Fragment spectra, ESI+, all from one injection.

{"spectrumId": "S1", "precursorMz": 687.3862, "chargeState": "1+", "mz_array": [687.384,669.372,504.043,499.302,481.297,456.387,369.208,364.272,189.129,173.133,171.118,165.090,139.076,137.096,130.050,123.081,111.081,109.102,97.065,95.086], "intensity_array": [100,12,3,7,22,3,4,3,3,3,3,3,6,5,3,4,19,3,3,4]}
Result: Tentative composition C37H55N2O10+. A better scan would help confirm this. Estimated probability 0.72. Observed at 3.1 min.
Fragment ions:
  m/z 687.384 C37H55N2O10+ (precursor)
  m/z 499.302 C25H43N2O8+
  m/z 481.297 C30H41O5+
  m/z 369.208 C26H27NO+•
  m/z 364.272 C21H36N2O3+•
  m/z 173.133 C13H17+
  m/z 171.118 C13H15+
  m/z 139.076 C8H11O2+
  m/z 137.096 C9H13O+
  m/z 130.050 C5H8NO3+
  m/z 123.081 C8H11O+
  m/z 111.081 C7H11O+
  m/z 109.102 C8H13+
  m/z 97.065 C6H9O+
  m/z 95.086 C7H11+

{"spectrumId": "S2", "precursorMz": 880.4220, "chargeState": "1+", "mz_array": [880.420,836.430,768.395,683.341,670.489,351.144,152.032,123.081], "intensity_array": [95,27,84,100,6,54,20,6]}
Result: Neutral losses: CO2 to 836.430. Low-mass fragments fit 123.081 C8H11O+. Observed at 3.1 min.

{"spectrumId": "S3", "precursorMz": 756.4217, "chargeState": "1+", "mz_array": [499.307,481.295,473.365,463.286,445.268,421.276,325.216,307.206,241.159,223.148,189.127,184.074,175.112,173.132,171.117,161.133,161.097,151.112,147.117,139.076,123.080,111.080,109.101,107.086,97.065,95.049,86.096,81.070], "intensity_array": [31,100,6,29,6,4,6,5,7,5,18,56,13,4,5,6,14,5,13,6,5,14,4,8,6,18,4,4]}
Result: Low-mass fragments fit 171.117 C13H15+, 161.133 C12H17+, 147.117 C11H15+, 123.080 C8H11O+, 107.086 C8H11+, 97.065 C6H9O+, 95.049 C6H7O+. Observed at 3.5 min.

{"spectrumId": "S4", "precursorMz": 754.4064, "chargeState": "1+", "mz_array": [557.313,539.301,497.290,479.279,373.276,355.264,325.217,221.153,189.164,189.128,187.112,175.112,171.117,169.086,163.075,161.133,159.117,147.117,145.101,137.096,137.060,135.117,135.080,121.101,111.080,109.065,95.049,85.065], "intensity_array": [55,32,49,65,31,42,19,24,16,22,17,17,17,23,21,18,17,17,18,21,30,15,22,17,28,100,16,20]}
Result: Tentative composition C38H60NO14+. Estimated probability 0.86. Observed at 3.3 min.
Fragment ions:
  m/z 557.313 C32H45O8+
  m/z 497.290 C30H41O6+
  m/z 373.276 C27H35N+•
  m/z 355.264 C24H35O2+
  m/z 325.217 C22H29O2+
  m/z 221.153 C14H21O2+
  m/z 189.164 C14H21+
  m/z 189.128 C13H17O+
  m/z 187.112 C13H15O+
  m/z 175.112 C12H15O+
  m/z 171.117 C13H15+
  m/z 169.086 C9H13O3+
  m/z 163.075 C10H11O2+
  m/z 161.133 C12H17+
  m/z 159.117 C12H15+
  m/z 147.117 C11H15+
  m/z 145.101 C11H13+
  m/z 137.096 C9H13O+
  m/z 137.060 C8H9O2+
  m/z 135.117 C10H15+
  m/z 135.080 C9H11O+
  m/z 121.101 C9H13+
  m/z 111.080 C7H11O+
  m/z 109.065 C7H9O+
  m/z 95.049 C6H7O+
  m/z 85.065 C5H9O+

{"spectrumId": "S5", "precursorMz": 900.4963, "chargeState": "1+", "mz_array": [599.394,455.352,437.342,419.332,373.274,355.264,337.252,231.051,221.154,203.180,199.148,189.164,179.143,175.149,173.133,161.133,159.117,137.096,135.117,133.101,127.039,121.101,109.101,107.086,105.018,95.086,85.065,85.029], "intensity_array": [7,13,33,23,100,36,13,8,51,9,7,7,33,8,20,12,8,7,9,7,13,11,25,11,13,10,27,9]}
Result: Likely formula C45H70O17 ([M+NH4]+, ion C45H74NO17+). Estimated probability 0.85. Observed at 3.3 min.
Fragment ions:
  m/z 599.394 C36H55O7+
  m/z 455.352 C30H47O3+
  m/z 437.342 C30H45O2+
  m/z 419.332 C30H43O+
  m/z 373.274 C24H37O3+
  m/z 355.264 C24H35O2+
  m/z 337.252 C24H33O+
  m/z 231.051 C9H11O7+
  m/z 221.154 C14H21O2+
  m/z 203.180 C15H23+
  m/z 199.148 C15H19+
  m/z 189.164 C14H21+
  m/z 179.143 C12H19O+
  m/z 175.149 C13H19+
  m/z 173.133 C13H17+
  m/z 161.133 C12H17+
  m/z 159.117 C12H15+
  m/z 137.096 C9H13O+
  m/z 135.117 C10H15+
  m/z 133.101 C10H13+
  m/z 127.039 C6H7O3+
  m/z 121.101 C9H13+
  m/z 109.101 C8H13+
  m/z 107.086 C8H11+
  m/z 105.018 C3H5O4+
  m/z 95.086 C7H11+
  m/z 85.065 C5H9O+
  m/z 85.029 C4H5O2+

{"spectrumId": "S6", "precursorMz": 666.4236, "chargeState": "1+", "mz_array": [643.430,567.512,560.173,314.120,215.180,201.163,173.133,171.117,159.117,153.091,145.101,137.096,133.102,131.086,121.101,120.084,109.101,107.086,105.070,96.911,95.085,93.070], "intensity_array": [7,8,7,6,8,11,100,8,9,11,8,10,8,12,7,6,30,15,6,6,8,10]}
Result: Likely formula C36H56O10 ([M+NH4]+, ion C36H60NO10+). Estimated probability 0.83. Observed at 3.5 min.
Fragment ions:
  m/z 215.180 C16H23+
  m/z 201.163 C15H21+
  m/z 173.133 C13H17+
  m/z 171.117 C13H15+
  m/z 159.117 C12H15+
  m/z 153.091 C9H13O2+
  m/z 145.101 C11H13+
  m/z 137.096 C9H13O+
  m/z 133.102 C10H13+
  m/z 131.086 C10H11+
  m/z 121.101 C9H13+
  m/z 109.101 C8H13+
  m/z 107.086 C8H11+
  m/z 105.070 C8H9+
  m/z 95.085 C7H11+
  m/z 93.070 C7H9+

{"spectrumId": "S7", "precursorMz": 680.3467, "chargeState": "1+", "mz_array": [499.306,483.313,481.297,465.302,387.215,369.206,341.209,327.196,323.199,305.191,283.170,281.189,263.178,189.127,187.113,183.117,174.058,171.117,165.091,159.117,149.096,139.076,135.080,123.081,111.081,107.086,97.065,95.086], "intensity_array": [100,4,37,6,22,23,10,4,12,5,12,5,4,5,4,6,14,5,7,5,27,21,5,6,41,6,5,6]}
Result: Low-mass fragments fit 149.096 C10H13O+, 139.076 C8H11O2+, 123.081 C8H11O+, 111.081 C7H11O+, 107.086 C8H11+, 95.086 C7H11+. Observed at 3.5 min.

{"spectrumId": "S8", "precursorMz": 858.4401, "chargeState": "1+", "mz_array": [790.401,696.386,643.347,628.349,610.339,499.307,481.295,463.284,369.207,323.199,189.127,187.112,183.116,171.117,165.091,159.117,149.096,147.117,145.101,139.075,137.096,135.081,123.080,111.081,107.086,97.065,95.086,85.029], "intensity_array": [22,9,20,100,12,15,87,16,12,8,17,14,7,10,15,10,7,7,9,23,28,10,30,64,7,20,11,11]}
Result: Low-mass fragments fit 171.117 C13H15+, 159.117 C12H15+, 149.096 C10H13O+, 147.117 C11H15+, 145.101 C11H13+, 137.096 C9H13O+, 135.081 C9H11O+, 123.080 C8H11O+, 111.081 C7H11O+, 107.086 C8H11+, 97.065 C6H9O+, 95.086 C7H11+, 85.029 C4H5O2+. Observed at 3.1 min.

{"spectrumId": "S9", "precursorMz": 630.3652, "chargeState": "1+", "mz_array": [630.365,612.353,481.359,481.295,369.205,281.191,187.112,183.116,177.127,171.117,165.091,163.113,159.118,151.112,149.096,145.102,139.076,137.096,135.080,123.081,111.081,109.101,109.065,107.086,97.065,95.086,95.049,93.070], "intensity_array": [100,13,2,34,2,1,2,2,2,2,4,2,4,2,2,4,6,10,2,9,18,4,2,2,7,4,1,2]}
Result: Candidate ion formulas, none certain: C35H52NO9+ (97% of fragment height). Assuming C35H52NO9+: peaks explained: 612.353 C35H50NO8+, 481.295 C30H41O5+, 369.205 C23H29O4+, 281.191 C20H25O+, 187.112 C13H15O+, 183.116 C14H15+, 177.127 C12H17O+, 171.117 C13H15+, 165.091 C10H13O2+, 163.113 C11H15O+, 159.118 C12H15+, 151.112 C10H15O+, 149.096 C10H13O+, 145.102 C11H13+, 139.076 C8H11O2+, 137.096 C9H13O+, 135.080 C9H11O+, 123.081 C8H11O+, 111.081 C7H11O+, 109.101 C8H13+, 109.065 C7H9O+, 107.086 C8H11+, 97.065 C6H9O+, 95.086 C7H11+, 95.049 C6H7O+, 93.070 C7H9+. Neutral losses: H2O to 612.353. Observed at 3.3 min.

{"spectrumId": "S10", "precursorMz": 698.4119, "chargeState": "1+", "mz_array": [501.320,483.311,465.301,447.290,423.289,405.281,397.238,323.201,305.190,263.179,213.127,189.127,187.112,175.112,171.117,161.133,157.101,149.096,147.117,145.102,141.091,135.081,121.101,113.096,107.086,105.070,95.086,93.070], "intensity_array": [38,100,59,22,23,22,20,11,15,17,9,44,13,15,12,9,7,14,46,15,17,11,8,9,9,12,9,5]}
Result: Ion formula C36H60NO12+; adduct and structure open. Estimated probability 0.99. Observed at 3.3 min.
Fragment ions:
  m/z 501.320 C30H45O6+
  m/z 323.201 C22H27O2+
  m/z 305.190 C22H25O+
  m/z 263.179 C20H23+
  m/z 213.127 C15H17O+
  m/z 189.127 C13H17O+
  m/z 187.112 C13H15O+
  m/z 175.112 C12H15O+
  m/z 171.117 C13H15+
  m/z 161.133 C12H17+
  m/z 157.101 C12H13+
  m/z 149.096 C10H13O+
  m/z 147.117 C11H15+
  m/z 145.102 C11H13+
  m/z 141.091 C8H13O2+
  m/z 135.081 C9H11O+
  m/z 121.101 C9H13+
  m/z 113.096 C7H13O+
  m/z 107.086 C8H11+
  m/z 105.070 C8H9+
  m/z 95.086 C7H11+
  m/z 93.070 C7H9+

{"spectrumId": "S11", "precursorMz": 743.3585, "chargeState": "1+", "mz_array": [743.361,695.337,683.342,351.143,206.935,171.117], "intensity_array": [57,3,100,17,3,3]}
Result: [M+Na]+ of C38H56O13; a weak lead is Cucurbitacin B 2-O-beta-D-glucoside, CC(=O)OC(C)(C)C=CC(=O)C(C)(O)C1C(O)CC2(C)C3CC=C4C(CC(OC5OC(CO)C(O)C(O)C5O)C(=O)C4(C)C)C3(C)C(=O)CC12C or something close to it. A better scan would help confirm this. Estimated probability 0.67. Observed at 3.6 min.
Chance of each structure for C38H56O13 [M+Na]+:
  11% Cucurbitacin B 2-O-beta-D-glucoside, CC(=O)OC(C)(C)C=CC(=O)C(C)(O)C1C(O)CC2(C)C3CC=C4C(CC(OC5OC(CO)C(O)C(O)C5O)C(=O)C4(C)C)C3(C)C(=O)CC12C
  3% CC(=O)OC1CC2(C)C3CC=C4C(CC(OC5OC(CO)C(O)C(O)C5O)C(=O)C4(C)C)C3(C)C(=O)CC2(C)C1C(C)(O)C(=O)C=CC(C)(C)O (in silico)
  86% none of these
Fragment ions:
  m/z 743.361 C38H56NaO13+ (precursor)
  m/z 683.342 C36H52NaO11+ (loss of C2H4O2)

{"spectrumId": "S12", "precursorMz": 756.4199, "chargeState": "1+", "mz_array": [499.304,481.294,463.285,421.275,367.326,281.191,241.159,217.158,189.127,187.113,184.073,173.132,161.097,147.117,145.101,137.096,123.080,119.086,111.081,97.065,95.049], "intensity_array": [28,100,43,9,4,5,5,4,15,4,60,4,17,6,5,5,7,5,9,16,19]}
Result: Low-mass fragments fit 147.117 C11H15+, 145.101 C11H13+, 123.080 C8H11O+, 111.081 C7H11O+, 97.065 C6H9O+, 95.049 C6H7O+. Observed at 3.6 min.

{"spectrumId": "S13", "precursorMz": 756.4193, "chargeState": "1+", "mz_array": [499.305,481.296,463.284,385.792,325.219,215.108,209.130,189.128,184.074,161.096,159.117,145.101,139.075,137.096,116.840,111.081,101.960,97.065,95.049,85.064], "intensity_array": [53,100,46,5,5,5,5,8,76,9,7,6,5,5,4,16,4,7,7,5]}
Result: Low-mass fragments fit 159.117 C12H15+, 145.101 C11H13+, 137.096 C9H13O+, 111.081 C7H11O+, 97.065 C6H9O+, 95.049 C6H7O+. Observed at 3.4 min.

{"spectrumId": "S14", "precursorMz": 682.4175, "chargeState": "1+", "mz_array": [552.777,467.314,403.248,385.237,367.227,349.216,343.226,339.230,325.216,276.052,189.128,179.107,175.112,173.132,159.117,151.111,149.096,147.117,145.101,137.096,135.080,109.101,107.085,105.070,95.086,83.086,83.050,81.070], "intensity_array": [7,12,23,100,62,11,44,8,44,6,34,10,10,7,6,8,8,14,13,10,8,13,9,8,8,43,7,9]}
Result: Likely formula C36H56O11 ([M+NH4]+, ion C36H60NO11+). A better scan would help confirm this. Estimated probability 0.89. Observed at 3.5 min.
Fragment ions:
  m/z 403.248 C24H35O5+
  m/z 385.237 C24H33O4+
  m/z 367.227 C24H31O3+
  m/z 349.216 C24H29O2+
  m/z 343.226 C22H31O3+
  m/z 325.216 C22H29O2+
  m/z 189.128 C13H17O+
  m/z 179.107 C11H15O2+
  m/z 175.112 C12H15O+
  m/z 159.117 C12H15+
  m/z 151.111 C10H15O+
  m/z 149.096 C10H13O+
  m/z 147.117 C11H15+
  m/z 145.101 C11H13+
  m/z 137.096 C9H13O+
  m/z 135.080 C9H11O+
  m/z 109.101 C8H13+
  m/z 107.085 C8H11+
  m/z 105.070 C8H9+
  m/z 95.086 C7H11+
  m/z 83.086 C6H11+
  m/z 83.050 C5H7O+
  m/z 81.070 C6H9+

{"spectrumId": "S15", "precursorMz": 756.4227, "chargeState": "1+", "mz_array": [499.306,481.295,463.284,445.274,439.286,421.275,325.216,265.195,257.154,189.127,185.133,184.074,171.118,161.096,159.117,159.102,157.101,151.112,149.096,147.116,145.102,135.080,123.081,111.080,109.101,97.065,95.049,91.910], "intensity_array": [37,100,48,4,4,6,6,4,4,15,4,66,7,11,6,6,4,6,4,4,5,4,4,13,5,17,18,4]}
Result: Low-mass fragments fit 171.118 C13H15+, 159.117 C12H15+, 159.102 C8H15O3+, 151.112 C10H15O+, 145.102 C11H13+, 111.080 C7H11O+, 97.065 C6H9O+, 95.049 C6H7O+. Observed at 3.6 min.

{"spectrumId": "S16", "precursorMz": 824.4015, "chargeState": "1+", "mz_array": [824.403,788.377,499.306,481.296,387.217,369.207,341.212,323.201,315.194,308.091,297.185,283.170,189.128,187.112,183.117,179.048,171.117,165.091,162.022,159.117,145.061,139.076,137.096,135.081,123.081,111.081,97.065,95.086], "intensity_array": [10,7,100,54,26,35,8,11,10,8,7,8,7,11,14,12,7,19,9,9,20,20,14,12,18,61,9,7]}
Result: Tentative composition C40H62N3O13S+. Estimated probability 0.52. Observed at 3.1 min.
Fragment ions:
  m/z 824.403 C40H62N3O13S+ (precursor)
  m/z 788.377 C40H58N3O11S+ (loss of 2 H2O)
  m/z 341.212 C22H29O3+
  m/z 315.194 C18H25N3O2+•
  m/z 189.128 C13H17O+
  m/z 187.112 C13H15O+
  m/z 183.117 C14H15+
  m/z 171.117 C13H15+
  m/z 165.091 C10H13O2+
  m/z 162.022 C5H8NO3S+
  m/z 159.117 C12H15+
  m/z 145.061 C5H9N2O3+
  m/z 139.076 C8H11O2+
  m/z 137.096 C9H13O+
  m/z 135.081 C9H11O+
  m/z 123.081 C8H11O+
  m/z 111.081 C7H11O+
  m/z 97.065 C6H9O+
  m/z 95.086 C7H11+

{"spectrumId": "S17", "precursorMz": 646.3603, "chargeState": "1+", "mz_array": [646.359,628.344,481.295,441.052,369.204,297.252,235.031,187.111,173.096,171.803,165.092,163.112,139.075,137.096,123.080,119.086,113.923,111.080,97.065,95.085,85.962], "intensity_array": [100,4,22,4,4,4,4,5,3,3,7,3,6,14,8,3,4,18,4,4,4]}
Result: Tentative composition C35H52NO10+. Estimated probability 0.81. Observed at 3.1 min.
Fragment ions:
  m/z 646.359 C35H52NO10+ (precursor)
  m/z 481.295 C30H41O5+
  m/z 173.096 C12H13O+
  m/z 165.092 C10H13O2+
  m/z 163.112 C11H15O+
  m/z 139.075 C8H11O2+
  m/z 137.096 C9H13O+
  m/z 123.080 C8H11O+
  m/z 119.086 C9H11+
  m/z 111.080 C7H11O+
  m/z 97.065 C6H9O+
  m/z 95.085 C7H11+

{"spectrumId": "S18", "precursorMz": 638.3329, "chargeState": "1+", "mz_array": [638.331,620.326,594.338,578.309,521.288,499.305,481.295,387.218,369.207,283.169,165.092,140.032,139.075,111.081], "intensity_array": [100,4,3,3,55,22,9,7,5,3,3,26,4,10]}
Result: Candidate ion formulas, none certain: C36H48NO9+ (86% of fragment height). Assuming C36H48NO9+: fragments: 521.288 C32H41O6+, 499.305 C30H43O6+, 481.295 C30H41O5+, 387.218 C23H31O5+, 369.207 C23H29O4+, 283.169 C19H23O2+, 165.092 C10H13O2+, 139.075 C8H11O2+, 111.081 C7H11O+. Observed at 3.1 min.

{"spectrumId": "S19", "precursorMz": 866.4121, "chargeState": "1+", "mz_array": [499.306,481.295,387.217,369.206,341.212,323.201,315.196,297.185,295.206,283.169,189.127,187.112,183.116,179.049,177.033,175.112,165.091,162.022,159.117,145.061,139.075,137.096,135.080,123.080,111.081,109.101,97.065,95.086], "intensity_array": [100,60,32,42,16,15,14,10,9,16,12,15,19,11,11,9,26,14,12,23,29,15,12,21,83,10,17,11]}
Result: Tentative composition C42H64N3O14S+. Estimated probability 0.61. Observed at 3.4 min.
Chance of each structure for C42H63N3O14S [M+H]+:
  15% CC(=O)OC(C)(C)C(CC(=O)C(C)(O)C1C(O)CC2(C)C3CC=C4C(CC(O)C(=O)C4(C)C)C3(C)C(=O)CC12C)SCC(NC(=O)CCC(N)C(=O)O)C(=O)NCC(=O)O (in silico)
  85% none of these
Fragment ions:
  m/z 315.196 C20H27O3+
  m/z 189.127 C13H17O+
  m/z 187.112 C13H15O+
  m/z 183.116 C14H15+
  m/z 175.112 C12H15O+
  m/z 165.091 C10H13O2+
  m/z 162.022 C5H8NO3S+
  m/z 159.117 C12H15+
  m/z 145.061 C5H9N2O3+
  m/z 139.075 C8H11O2+
  m/z 137.096 C9H13O+
  m/z 135.080 C9H11O+
  m/z 123.080 C8H11O+
  m/z 111.081 C7H11O+
  m/z 109.101 C8H13+
  m/z 97.065 C6H9O+
  m/z 95.086 C7H11+

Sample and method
Sample origin: Cucumis melo and Bacillus subtilis
MS platform: Q Exactive
Preparation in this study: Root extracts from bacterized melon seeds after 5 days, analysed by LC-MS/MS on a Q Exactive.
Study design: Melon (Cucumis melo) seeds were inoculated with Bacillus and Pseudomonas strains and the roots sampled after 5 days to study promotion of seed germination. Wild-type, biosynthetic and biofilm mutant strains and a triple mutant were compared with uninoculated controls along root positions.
Setting: root position: inicio
Material: seed root
Time: 5 days
Project: Bacterized roots 3
Repository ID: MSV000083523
